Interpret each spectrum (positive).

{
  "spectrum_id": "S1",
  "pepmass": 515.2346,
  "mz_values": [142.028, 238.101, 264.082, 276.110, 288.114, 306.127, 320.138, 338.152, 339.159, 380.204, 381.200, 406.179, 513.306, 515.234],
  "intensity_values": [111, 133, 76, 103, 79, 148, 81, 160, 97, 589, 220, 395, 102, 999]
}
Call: C31H32FN2O4+; most likely C31H31FN2O4 as [M+H]+. No structure assigned. This scan alone may not settle the call. Elutes at 5.9 min.
Candidates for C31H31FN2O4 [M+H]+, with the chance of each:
- CC(C)c1c(C(=O)Nc2ccc(O)cc2)c(-c2ccccc2)c(-c2ccc(F)cc2)n1CCCCC(=O)O (in silico), p=12%
- not listed, p=88%

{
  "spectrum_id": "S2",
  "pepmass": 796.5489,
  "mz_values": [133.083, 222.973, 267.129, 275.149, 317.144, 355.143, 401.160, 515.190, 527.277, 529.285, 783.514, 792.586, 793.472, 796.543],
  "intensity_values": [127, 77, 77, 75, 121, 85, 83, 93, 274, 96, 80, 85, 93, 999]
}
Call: Ion formula probably C42H80NNaO9P+. Another ion of the same compound would help confirm this. Elutes at 5.9 min.

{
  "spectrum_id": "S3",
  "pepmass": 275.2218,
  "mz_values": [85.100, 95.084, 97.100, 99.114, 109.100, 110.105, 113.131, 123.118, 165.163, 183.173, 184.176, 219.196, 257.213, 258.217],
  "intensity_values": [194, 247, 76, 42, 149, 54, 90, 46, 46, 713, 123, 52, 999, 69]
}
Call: Ion formula probably C15H31O4+. Another ion of the same compound would help confirm this. Elutes at 5.9 min.

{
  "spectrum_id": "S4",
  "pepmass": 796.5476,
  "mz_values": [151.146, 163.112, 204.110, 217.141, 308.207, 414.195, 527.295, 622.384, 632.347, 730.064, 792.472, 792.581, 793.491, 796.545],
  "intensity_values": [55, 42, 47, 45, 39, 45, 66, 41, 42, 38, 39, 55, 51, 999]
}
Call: Ion formula probably C42H80NNaO9P+. Another ion of the same compound would help confirm this. Elutes at 5.9 min.

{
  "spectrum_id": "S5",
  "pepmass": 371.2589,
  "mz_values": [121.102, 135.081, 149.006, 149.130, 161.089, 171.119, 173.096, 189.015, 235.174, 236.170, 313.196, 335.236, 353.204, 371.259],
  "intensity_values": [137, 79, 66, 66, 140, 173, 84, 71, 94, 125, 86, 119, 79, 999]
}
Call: The ion is C24H35O3+. This scan alone may not settle the call. Elutes at 5.9 min.

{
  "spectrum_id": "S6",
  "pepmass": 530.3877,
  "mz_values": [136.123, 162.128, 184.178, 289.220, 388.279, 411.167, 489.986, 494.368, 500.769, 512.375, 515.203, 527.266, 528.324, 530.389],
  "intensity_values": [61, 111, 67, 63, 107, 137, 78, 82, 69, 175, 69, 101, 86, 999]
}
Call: Precursor loses H2O to 512.375, 2 H2O to 494.368. Low-mass fragments fit 162.128 C11H16N+. Elutes at 6.0 min.

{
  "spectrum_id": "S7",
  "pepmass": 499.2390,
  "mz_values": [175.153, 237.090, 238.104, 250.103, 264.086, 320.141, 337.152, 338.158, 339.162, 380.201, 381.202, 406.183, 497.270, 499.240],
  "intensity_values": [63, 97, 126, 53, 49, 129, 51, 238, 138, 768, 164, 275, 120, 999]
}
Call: Likely CC(C)c1c(C(=O)Nc2ccccc2)c(-c2ccccc2)c(-c2ccc(F)cc2)n1CCCCC(=O)O (C31H31FN2O3, [M+H]+). Likely class: Pyrroles. Elutes at 6.0 min.
Candidates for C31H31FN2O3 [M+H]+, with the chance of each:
- CC(C)c1c(C(=O)Nc2ccccc2)c(-c2ccccc2)c(-c2ccc(F)cc2)n1CCCCC(=O)O, p=70%
- not listed, p=30%

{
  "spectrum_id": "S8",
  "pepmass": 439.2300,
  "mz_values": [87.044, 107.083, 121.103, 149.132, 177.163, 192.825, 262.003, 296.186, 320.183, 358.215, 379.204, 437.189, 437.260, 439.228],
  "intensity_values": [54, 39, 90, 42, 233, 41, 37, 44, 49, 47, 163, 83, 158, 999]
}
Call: Ion formula probably C21H36NaO8+. Elutes at 6.0 min.

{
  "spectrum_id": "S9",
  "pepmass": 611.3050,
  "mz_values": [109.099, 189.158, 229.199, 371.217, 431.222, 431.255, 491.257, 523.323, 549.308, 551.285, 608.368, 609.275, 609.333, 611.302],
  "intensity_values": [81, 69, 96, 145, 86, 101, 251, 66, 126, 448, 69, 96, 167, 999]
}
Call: Ion formula probably C29H48NaO12+. This scan alone may not settle the call. Elutes at 6.0 min.

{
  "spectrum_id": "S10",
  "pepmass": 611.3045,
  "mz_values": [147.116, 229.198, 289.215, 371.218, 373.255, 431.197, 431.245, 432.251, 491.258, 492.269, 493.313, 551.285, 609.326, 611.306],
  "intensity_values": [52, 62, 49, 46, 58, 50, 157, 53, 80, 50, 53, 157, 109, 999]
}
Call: Ion formula probably C29H48NaO12+. This scan alone may not settle the call. Elutes at 6.1 min.

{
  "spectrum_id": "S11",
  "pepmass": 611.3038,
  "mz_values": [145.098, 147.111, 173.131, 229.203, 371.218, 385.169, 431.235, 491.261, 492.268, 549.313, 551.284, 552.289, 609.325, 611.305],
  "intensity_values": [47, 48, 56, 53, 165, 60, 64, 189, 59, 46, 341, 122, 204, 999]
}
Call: Fragments: 385.169 C15H29O11+, 371.218 C21H32NaO4+. Ion formula probably C29H48NaO12+. Elutes at 6.1 min.

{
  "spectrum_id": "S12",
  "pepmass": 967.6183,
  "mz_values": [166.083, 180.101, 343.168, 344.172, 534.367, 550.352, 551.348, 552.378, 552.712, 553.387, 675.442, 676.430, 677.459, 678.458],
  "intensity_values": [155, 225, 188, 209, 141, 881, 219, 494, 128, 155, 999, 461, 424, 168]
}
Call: Not annotated. Elutes at 6.1 min.

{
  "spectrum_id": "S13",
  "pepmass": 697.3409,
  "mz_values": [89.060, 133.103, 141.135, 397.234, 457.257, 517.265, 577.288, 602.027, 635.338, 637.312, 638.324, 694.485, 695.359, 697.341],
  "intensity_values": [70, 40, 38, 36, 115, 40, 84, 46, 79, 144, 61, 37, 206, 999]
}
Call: Ion formula probably C33H54NaO14+. Elutes at 6.2 min.

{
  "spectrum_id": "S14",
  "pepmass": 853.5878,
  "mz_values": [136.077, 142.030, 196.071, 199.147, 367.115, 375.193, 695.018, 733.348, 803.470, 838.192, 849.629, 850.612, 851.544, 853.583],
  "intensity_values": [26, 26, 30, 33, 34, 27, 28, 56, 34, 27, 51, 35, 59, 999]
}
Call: Ion formula probably C42H86NaO15+. Another ion of the same compound would help confirm this. Elutes at 6.2 min.

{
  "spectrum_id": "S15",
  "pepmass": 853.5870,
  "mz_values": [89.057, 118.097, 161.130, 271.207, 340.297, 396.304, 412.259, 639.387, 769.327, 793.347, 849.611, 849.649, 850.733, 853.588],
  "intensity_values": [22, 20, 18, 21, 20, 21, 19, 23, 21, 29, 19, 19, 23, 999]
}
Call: Ion formula probably C42H86NaO15+. Another ion of the same compound would help confirm this. Elutes at 6.2 min.

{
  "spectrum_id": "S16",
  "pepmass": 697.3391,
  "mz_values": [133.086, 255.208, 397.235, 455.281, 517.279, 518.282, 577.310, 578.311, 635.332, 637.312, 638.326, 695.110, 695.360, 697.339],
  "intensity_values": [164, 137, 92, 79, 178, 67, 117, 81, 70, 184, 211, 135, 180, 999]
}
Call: Ion formula probably C33H54NaO14+. This scan alone may not settle the call. Elutes at 6.2 min.

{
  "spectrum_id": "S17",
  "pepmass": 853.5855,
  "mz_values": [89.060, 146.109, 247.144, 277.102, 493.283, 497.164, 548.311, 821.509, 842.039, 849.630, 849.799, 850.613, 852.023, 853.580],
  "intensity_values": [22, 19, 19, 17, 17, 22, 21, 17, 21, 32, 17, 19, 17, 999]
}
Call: Ion formula probably C42H86NaO15+. Another ion of the same compound would help confirm this. Elutes at 6.2 min.

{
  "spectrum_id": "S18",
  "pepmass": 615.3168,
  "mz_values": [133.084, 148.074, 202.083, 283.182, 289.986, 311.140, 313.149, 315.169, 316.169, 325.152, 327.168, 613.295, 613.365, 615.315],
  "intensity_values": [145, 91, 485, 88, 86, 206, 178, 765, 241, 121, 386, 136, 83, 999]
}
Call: C33H44N4NaO6+; most likely C33H44N4O6 as [M+Na]+. No structure assigned. Likely class: Tetrapyrroles and derivatives. Another ion of the same compound would help confirm this. Elutes at 6.2 min.

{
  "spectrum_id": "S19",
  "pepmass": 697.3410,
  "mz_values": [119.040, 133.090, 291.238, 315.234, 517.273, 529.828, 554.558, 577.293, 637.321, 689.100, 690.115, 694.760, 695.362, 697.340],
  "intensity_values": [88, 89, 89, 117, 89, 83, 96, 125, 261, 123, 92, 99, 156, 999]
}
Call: Ion formula probably C33H54NaO14+. This scan alone may not settle the call. Elutes at 6.2 min.

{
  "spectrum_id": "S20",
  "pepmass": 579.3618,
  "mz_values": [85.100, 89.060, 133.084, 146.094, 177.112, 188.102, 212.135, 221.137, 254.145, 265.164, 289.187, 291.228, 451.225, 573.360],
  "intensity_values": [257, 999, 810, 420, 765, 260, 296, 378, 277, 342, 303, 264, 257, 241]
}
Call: Low-mass fragments fit 89.060 C4H9O2+, 85.100 C6H13+. Possible markers: 89.060 (polyethylene glycol unit). Elutes at 6.3 min.

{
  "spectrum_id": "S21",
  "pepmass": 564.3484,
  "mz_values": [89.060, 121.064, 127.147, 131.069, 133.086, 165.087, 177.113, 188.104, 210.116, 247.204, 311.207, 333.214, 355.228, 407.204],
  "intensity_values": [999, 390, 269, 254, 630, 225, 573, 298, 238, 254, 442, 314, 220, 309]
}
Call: Low-mass fragments fit 127.147 C9H19+, 89.060 C4H9O2+. Possible markers: 89.060 (polyethylene glycol unit). Elutes at 6.3 min.

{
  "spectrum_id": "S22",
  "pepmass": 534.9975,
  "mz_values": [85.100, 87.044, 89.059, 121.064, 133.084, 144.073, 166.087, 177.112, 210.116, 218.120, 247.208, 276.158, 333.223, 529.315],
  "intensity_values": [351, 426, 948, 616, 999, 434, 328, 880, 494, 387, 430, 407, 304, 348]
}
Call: Low-mass fragments fit 89.059 C4H9O2+, 87.044 C4H7O2+, 85.100 C6H13+. Possible markers: 89.059 (polyethylene glycol unit). Elutes at 6.3 min.

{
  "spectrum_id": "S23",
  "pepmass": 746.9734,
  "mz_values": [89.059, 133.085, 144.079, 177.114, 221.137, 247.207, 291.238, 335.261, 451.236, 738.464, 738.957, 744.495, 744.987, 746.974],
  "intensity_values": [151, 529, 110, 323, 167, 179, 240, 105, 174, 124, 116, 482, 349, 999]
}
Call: Low-mass fragments fit 89.059 C4H9O2+. Possible markers: 89.059 (polyethylene glycol unit). Elutes at 6.3 min.

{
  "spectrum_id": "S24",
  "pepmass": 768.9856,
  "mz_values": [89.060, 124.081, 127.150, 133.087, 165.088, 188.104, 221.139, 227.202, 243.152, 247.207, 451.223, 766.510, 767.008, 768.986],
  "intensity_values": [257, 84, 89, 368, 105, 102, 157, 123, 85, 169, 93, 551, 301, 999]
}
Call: Low-mass fragments fit 133.087 C6H13O3+, 89.060 C4H9O2+. Possible markers: 133.087 (polyethylene glycol unit), 89.060 (polyethylene glycol unit). Elutes at 6.3 min.

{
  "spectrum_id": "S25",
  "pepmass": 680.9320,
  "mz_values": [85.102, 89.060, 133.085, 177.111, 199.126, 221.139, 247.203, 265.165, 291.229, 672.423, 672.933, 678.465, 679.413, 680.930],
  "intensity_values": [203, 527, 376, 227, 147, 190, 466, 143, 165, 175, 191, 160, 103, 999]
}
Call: Low-mass fragments fit 89.060 C4H9O2+, 85.102 C6H13+. Possible markers: 89.060 (polyethylene glycol unit). Elutes at 6.3 min.

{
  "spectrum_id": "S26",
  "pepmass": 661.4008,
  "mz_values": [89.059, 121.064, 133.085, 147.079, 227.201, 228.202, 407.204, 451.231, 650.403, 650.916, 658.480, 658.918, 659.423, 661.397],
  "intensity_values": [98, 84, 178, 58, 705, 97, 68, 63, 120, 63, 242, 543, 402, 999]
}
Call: Ion formula probably C30H61O15+. Elutes at 6.3 min.

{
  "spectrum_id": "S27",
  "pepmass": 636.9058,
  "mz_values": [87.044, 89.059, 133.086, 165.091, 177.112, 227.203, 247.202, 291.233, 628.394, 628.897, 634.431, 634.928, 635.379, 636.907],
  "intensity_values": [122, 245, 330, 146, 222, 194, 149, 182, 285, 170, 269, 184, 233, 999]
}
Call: Low-mass fragments fit 165.091 C10H13O2+, 89.059 C4H9O2+, 87.044 C4H7O2+. Possible markers: 89.059 (polyethylene glycol unit). Elutes at 6.3 min.

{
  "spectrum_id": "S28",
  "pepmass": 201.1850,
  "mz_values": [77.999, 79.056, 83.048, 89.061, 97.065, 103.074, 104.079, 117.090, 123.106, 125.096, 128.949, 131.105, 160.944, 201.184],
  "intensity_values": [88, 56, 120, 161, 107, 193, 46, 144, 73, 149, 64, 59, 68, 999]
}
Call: The ion is C12H25O2+. This scan alone may not settle the call. Elutes at 6.4 min.

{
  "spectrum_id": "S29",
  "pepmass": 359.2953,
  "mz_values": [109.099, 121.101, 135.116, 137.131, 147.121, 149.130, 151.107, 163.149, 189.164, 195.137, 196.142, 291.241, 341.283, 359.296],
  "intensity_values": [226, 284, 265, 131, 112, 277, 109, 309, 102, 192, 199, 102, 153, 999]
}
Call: The ion is C24H39O2+. Elutes at 6.4 min.

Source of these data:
Organism: Homo sapiens
Acquired on: maXis
Preparation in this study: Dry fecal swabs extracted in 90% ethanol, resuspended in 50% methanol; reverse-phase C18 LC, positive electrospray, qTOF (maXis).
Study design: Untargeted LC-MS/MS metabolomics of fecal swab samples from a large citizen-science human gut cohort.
Clinical group: unhealthy (not otherwise specified)
Extract: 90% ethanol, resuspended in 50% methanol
Material: feces
Dataset: AmericanGut3K dataset
